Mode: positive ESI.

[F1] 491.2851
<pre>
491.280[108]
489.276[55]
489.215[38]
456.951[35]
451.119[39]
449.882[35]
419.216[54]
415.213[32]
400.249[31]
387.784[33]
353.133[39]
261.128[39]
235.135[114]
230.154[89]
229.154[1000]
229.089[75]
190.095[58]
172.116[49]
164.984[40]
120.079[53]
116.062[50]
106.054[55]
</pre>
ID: Likely formula C25H38N4O6 ([M+H]+, ion C25H39N4O6+). This scan alone may not settle the call. Confidence 0.92. Elutes at 164 s.
Ranked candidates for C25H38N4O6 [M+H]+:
- tyrosyl-l-valyl-l-prolyl-l-leucine, CC(C)CC(NC(=O)C1CCCN1C(=O)C(NC(=O)C(N)Cc1ccc(O)cc1)C(C)C)C(=O)O (0.25)
- CCC(C)C(NC(=O)C1CCCN1C(=O)C(NC(=O)C(N)Cc1ccc(O)cc1)C(C)C)C(=O)O (in silico) (0.06)
- other (0.69)
Fragment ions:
- 120.079 = C8H10N+
- 229.154 = C11H21N2O3+
- 230.154 = C15H20NO+
- 419.216 = C22H31N2O6+ (C3H8N2 lost)
- 491.280 = precursor

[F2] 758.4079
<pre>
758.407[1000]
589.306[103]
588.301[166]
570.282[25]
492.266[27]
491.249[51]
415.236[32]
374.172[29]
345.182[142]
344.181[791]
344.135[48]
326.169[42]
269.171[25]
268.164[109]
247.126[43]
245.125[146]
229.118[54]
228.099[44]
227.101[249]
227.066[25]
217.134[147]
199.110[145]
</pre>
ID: Likely formula C37H55N7O10 ([M+H]+, ion C37H56N7O10+). Class: Carboxylic acids and derivatives. Confidence 0.86. Elutes at 192 s.
Ranked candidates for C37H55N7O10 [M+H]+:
- CC(NC(=O)C(N)C(C)C)C(=O)N1CCCC1C(=O)NC(Cc1ccccc1)C(=O)N1CCCC1C(=O)NC(CCC(=O)O)C(=O)NC(C(=O)O)C(C)C (in silico) (0.22)
- other (0.78)
Fragment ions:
- 199.110 = C14H15O+
- 217.134 = C13H17N2O+
- 247.126 = C10H19N2O5+
- 268.164 = C13H22N3O3+
- 589.306 = C31H45N2O9+ (C6H11N5O lost)
- 758.407 = precursor

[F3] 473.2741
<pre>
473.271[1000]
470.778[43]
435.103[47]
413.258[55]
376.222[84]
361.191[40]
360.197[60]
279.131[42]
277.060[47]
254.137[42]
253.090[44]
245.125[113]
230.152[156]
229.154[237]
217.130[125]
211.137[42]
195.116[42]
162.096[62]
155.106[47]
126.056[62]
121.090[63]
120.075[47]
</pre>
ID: Likely formula C25H36N4O5 ([M+H]+, ion C25H37N4O5+). Class: Polypeptides. This scan alone may not settle the call. Confidence 0.92. Elutes at 189 s.
Ranked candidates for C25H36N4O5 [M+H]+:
- CCC(C)C(NC(=O)C1CCCN1C(=O)C(Cc1ccccc1)NC(=O)C1CCCN1)C(=O)O (in silico) (0.17)
- CC(C)CC(NC(=O)C1CCCN1C(=O)C(Cc1ccccc1)NC(=O)C1CCCN1)C(=O)O (in silico) (0.03)
- other (0.80)
Fragment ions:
- 120.075 = C3H10N3O2+
- 155.106 = C9H15O2+
- 195.116 = C15H15+
- 211.137 = C6H19N4O4+
- 229.154 = C11H21N2O3+
- 230.152 = C15H20NO+
- 253.090 = C10H13N4O4+
- 254.137 = C13H20NO4+
- 279.131 = C14H19N2O4+ (C11H18N2O lost)
- 360.197 = C24H26NO2+ (CH11N3O3 lost)
- 361.191 = C23H25N2O2+ (C2H12N2O3 lost)
- 376.222 = C20H30N3O4+ (C5H7NO lost)
- 473.271 = precursor

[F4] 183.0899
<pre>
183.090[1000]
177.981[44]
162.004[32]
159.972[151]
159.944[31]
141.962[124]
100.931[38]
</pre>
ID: Likely inorganic or metal-containing ion. This scan alone may not settle the call. Confidence 0.77. Elutes at 156 s.

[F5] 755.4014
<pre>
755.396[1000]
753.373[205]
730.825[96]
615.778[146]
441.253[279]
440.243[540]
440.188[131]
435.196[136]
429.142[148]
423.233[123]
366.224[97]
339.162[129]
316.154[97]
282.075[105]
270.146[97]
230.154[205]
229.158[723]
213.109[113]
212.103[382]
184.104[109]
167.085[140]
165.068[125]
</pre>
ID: Unassigned. Elutes at 171 s.

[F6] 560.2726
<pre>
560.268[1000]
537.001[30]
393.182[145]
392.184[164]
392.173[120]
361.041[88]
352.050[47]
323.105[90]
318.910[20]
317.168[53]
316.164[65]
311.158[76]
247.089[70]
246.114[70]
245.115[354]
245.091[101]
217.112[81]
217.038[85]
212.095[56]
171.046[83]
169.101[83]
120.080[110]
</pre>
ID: [M+H]+ of C27H37N5O8; a weak lead is CC(N)C(=O)N1CCCC1C(=O)NC(Cc1ccccc1)C(=O)N1CCCC1C(=O)NC(CCC(=O)O)C(=O)O or something close to it. This scan alone may not settle the call. Confidence 0.70. Elutes at 153 s.
Ranked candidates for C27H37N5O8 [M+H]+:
- CC(N)C(=O)N1CCCC1C(=O)NC(Cc1ccccc1)C(=O)N1CCCC1C(=O)NC(CCC(=O)O)C(=O)O (0.70)
- other (0.30)
Fragment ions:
- 120.080 = C8H10N+
- 169.101 = C13H13+
- 245.091 = C13H13N2O3+
- 352.050 = C12H10N5O8+
- 361.041 = C14H9N4O8+ (C13H29N lost)
- 560.268 = precursor

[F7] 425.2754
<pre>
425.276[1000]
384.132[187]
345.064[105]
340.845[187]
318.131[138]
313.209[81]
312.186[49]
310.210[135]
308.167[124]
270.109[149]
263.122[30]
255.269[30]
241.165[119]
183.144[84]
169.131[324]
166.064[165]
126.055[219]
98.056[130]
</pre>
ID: Likely formula C21H36N4O5 ([M+H]+, ion C21H37N4O5+). This scan alone may not settle the call. Confidence 0.89. Elutes at 164 s.
Ranked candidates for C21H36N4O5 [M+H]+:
- CC(C)CC(N)C(=O)N1CCCC1C(=O)NC(C(=O)N1CCCC1C(=O)O)C(C)C (in silico) (0.12)
- CCC(C)C(N)C(=O)N1CCCC1C(=O)NC(C(=O)N1CCCC1C(=O)O)C(C)C (in silico) (0.03)
- other (0.85)
Fragment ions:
- 126.055 = C6H8NO2+
- 166.064 = C12H8N+
- 169.131 = C9H17N2O+
- 241.165 = C11H21N4O2+ (C10H16O3 lost)
- 255.269 = C17H35O+ (C4H2N4O4 lost)
- 270.109 = C11H16N3O5+ (C10H21N lost)
- 310.210 = C16H28N3O3+ (C5H9NO2 lost)
- 313.209 = C16H29N2O4+ (C5H8N2O lost)
- 425.276 = precursor

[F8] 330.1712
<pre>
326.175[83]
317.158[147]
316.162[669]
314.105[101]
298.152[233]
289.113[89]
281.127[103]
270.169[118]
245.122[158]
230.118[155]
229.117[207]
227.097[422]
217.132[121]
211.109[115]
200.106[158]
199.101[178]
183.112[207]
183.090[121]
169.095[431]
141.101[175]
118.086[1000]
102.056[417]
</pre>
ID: Ion formula probably C16H28NO4S+. Elutes at 181 s.

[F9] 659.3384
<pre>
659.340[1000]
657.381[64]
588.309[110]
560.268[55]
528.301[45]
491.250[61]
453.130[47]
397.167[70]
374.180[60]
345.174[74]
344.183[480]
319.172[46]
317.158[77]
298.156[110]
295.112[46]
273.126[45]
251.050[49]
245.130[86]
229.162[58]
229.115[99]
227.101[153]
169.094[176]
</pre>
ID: Likely formula C32H46N6O9 ([M+H]+, ion C32H47N6O9+). Class: Carboxylic acids and derivatives. This scan alone may not settle the call. Confidence 0.90. Elutes at 180 s.
Ranked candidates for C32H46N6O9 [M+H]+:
- CC(N)C(=O)N1CCCC1C(=O)NC(Cc1ccccc1)C(=O)N1CCCC1C(=O)NC(CCC(=O)O)C(=O)NC(C(=O)O)C(C)C (in silico) (0.21)
- other (0.79)
Fragment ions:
- 229.115 = C5H17N4O6+
- 229.162 = C10H21N4O2+
- 245.130 = C19H17+
- 453.130 = C17H21N6O9+
- 560.268 = C27H38N5O8+ (C5H9NO lost)
- 659.340 = precursor

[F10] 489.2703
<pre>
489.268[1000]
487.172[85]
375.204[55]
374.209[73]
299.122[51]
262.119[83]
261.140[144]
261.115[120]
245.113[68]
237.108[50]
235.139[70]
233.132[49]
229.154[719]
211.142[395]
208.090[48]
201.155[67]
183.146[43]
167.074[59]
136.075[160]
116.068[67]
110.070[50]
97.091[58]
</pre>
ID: [M+H]+ of C25H36N4O6; a weak lead is CC(C)CC(N)C(=O)N1CCCC1C(=O)NC(Cc1ccc(O)cc1)C(=O)N1CCCC1C(=O)O or something close to it. Class: Polypeptides. This scan alone may not settle the call. Confidence 0.52. Elutes at 163 s.
Ranked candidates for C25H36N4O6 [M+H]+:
- CC(C)CC(N)C(=O)N1CCCC1C(=O)NC(Cc1ccc(O)cc1)C(=O)N1CCCC1C(=O)O (0.30)
- CCC(C)C(N)C(=O)N1CCCC1C(=O)NC(Cc1ccc(O)cc1)C(=O)N1CCCC1C(=O)O (in silico) (0.05)
- other (0.65)
Fragment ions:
- 110.070 = C5H8N3+
- 136.075 = C8H10NO+
- 229.154 = C11H21N2O3+
- 233.132 = C18H17+
- 235.139 = C8H19N4O4+
- 237.108 = C8H17N2O6+
- 245.113 = C10H17N2O5+
- 261.115 = C16H13N4+
- 261.140 = C18H17N2+
- 299.122 = C13H19N2O6+ (C12H18N2 lost)
- 489.268 = precursor

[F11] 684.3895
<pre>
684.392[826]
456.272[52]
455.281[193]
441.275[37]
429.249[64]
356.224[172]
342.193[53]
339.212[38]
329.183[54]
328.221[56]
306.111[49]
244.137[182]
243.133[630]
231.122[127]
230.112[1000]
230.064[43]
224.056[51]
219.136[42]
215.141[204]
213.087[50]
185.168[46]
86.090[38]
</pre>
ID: Likely formula C31H53N7O10 ([M+H]+, ion C31H54N7O10+). Class: Carboxylic acids and derivatives. Confidence 0.90. Elutes at 167 s.

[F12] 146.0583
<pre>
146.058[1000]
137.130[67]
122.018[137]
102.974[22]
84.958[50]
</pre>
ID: Ion formula probably C9H8NO+. This scan alone may not settle the call. Elutes at 174 s.

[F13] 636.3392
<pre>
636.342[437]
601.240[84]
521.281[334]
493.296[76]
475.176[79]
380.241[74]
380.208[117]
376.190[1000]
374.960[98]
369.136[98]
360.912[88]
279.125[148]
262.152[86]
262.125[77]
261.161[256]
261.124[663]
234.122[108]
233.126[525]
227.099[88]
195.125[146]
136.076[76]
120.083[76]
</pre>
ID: Likely formula C34H45N5O7 ([M+H]+, ion C34H46N5O7+). This scan alone may not settle the call. Confidence 0.89. Elutes at 191 s.
Fragment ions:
- 136.076 = C8H10NO+
- 227.099 = C5H15N4O6+
- 233.126 = C13H17N2O2+
- 234.122 = C12H16N3O2+
- 475.176 = C28H27O7+ (C6H19N5 lost)
- 636.342 = precursor

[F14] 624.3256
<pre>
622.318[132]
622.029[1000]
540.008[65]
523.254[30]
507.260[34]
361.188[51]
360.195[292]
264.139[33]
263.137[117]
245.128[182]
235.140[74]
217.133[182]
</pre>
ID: Ion formula probably C28H50NO14+. The call may need more than this one scan. Much of the strong signal is not assigned to this ion. Elutes at 193 s.

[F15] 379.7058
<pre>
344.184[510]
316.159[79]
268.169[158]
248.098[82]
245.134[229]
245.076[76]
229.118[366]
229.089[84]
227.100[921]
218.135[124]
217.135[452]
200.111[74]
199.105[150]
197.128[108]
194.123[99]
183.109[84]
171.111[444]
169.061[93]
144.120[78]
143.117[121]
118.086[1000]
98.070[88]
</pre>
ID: Low-mass fragments fit 118.086 C5H12NO2+. Elutes at 191 s.

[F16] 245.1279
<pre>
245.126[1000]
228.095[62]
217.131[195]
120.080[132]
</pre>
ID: [M+H]+ of C14H16N2O2; a weak lead is cyclo(L-Phe-D-Pro), O=C1NC(Cc2ccccc2)C(=O)N2CCCC12 or something close to it. Confidence 0.53. Elutes at 162 s.
Ranked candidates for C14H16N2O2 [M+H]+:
- cyclo(L-Phe-D-Pro), O=C1NC(Cc2ccccc2)C(=O)N2CCCC12 (0.48)
- CC1C(=O)N2CCCC2C(=O)N1c1ccccc1 (0.05)
- other (0.47)
Fragment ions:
- 120.080 = C8H10N+ (C6H7NO2 lost)
- 217.131 = C13H17N2O+ (CO lost)
- 245.126 = precursor

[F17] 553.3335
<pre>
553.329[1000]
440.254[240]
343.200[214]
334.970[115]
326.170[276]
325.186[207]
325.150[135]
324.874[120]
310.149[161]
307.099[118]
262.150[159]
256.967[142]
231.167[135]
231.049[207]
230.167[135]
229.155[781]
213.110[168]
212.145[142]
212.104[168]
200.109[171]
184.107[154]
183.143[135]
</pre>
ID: Likely formula C26H44N6O7 ([M+H]+, ion C26H45N6O7+). Class: Peptidomimetics. This scan alone may not settle the call. Confidence 0.90. Elutes at 166 s.
Fragment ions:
- 184.107 = C8H14N3O2+
- 212.145 = C15H18N+
- 229.155 = C11H21N2O3+
- 262.150 = C9H20N5O4+
- 310.149 = C13H20N5O4+
- 325.150 = C14H21N4O5+
- 325.186 = C15H25N4O4+
- 326.170 = C15H24N3O5+
- 553.329 = precursor

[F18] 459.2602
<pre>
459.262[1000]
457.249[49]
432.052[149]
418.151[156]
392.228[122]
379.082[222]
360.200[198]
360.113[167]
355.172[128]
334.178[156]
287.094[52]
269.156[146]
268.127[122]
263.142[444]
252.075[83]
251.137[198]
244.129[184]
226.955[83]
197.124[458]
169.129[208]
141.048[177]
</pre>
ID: Likely formula C24H34N4O5 ([M+H]+, ion C24H35N4O5+). Class: Polypeptides. This scan alone may not settle the call. Confidence 0.91. Elutes at 169 s.
Ranked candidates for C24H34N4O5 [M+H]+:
- CC(C)C(N)C(=O)N1CCCC1C(=O)N1CCCC1C(=O)NC(Cc1ccccc1)C(=O)O (in silico) (0.21)
- other (0.79)
Fragment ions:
- 141.048 = C2H9N2O5+
- 197.124 = C5H17N4O4+
- 244.129 = C10H18N3O4+
- 252.075 = C14H10N3O2+
- 263.142 = C19H19O+ (C5H16N4O4 lost)
- 268.127 = C12H18N3O4+ (C12H17NO lost)
- 355.172 = C19H23N4O3+ (C5H12O2 lost)
- 459.262 = precursor

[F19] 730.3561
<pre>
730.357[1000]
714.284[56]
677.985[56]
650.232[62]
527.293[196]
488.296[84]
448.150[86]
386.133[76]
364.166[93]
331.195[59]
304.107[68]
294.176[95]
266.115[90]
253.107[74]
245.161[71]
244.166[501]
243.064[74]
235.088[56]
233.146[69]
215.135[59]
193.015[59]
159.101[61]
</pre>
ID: Likely formula C35H51N7O8S ([M+H]+, ion C35H52N7O8S+). This scan alone may not settle the call. Confidence 0.89. Elutes at 176 s.
Ranked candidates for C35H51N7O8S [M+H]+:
- CSCCC(NC(=O)C1CCC(=O)N1)C(=O)N1CCCC1C(=O)NC(Cc1ccccc1)C(=O)N1CCCC1C(=O)NC(CCCCN)C(=O)O (in silico) (0.18)
- other (0.82)
Fragment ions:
- 159.101 = C8H15O3+
- 233.146 = C10H21N2O4+
- 245.161 = C10H21N4O3+
- 730.357 = precursor

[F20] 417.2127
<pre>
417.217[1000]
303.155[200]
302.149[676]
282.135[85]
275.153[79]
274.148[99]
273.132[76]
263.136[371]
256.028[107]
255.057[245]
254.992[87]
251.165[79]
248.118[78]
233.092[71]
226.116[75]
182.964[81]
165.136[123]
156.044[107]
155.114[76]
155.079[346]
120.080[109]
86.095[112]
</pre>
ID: Likely formula C21H28N4O5 ([M+H]+, ion C21H29N4O5+). Class: Polypeptides. This scan alone may not settle the call. Confidence 0.93. Elutes at 158 s.
Ranked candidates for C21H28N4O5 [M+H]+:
- NCC(=O)N1CCCC1C(=O)NC(Cc1ccccc1)C(=O)N1CCCC1C(=O)O (in silico) (0.14)
- other (0.86)
Fragment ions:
- 86.095 = C5H12N+
- 120.080 = C8H10N+
- 155.079 = C7H11N2O2+
- 156.044 = C10H6NO+
- 165.136 = C5H17N4O2+
- 226.116 = C10H16N3O3+ (C11H13NO2 lost)
- 233.092 = C12H13N2O3+ (C9H16N2O2 lost)
- 273.132 = C14H17N4O2+ (C7H12O3 lost)
- 275.153 = C19H19N2+ (C2H10N2O5 lost)
- 302.149 = C16H20N3O3+ (C5H9NO2 lost)
- 303.155 = C18H23O4+ (C3H6N4O lost)
- 417.217 = precursor

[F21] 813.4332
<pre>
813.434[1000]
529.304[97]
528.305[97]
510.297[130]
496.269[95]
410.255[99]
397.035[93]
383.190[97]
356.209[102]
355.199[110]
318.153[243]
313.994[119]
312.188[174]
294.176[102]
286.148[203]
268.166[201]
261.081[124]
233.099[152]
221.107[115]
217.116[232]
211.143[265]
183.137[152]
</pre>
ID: Likely formula C36H60N8O13 ([M+H]+, ion C36H61N8O13+). This scan alone may not settle the call. Confidence 0.75. Elutes at 157 s.
Fragment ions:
- 221.107 = C15H13N2+
- 294.176 = C10H24N5O5+
- 813.434 = precursor

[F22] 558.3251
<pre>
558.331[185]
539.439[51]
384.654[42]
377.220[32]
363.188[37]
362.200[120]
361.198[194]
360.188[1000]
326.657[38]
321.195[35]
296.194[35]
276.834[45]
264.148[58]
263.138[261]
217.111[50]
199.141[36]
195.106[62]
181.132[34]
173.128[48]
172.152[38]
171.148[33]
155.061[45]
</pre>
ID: Ion formula probably C29H44N5O6+. Confidence 0.60. Elutes at 185 s.
Fragment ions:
- 155.061 = C10H7N2+
- 173.128 = C8H17N2O2+
- 195.106 = C5H15N4O4+
- 263.138 = C14H19N2O3+
- 264.148 = C17H18N3+
- 361.198 = C21H29O5+ (C8H15N5O lost)
- 362.200 = C14H28N5O6+ (C15H16 lost)
- 558.331 = precursor

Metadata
Source: Staphylococcus aureus
MS platform: maXis
Preparation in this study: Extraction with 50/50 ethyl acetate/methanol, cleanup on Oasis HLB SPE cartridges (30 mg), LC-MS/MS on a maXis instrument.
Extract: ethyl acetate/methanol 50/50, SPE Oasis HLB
Clinical group: atopic dermatitis
Material: bacterial isolate extract
Dataset: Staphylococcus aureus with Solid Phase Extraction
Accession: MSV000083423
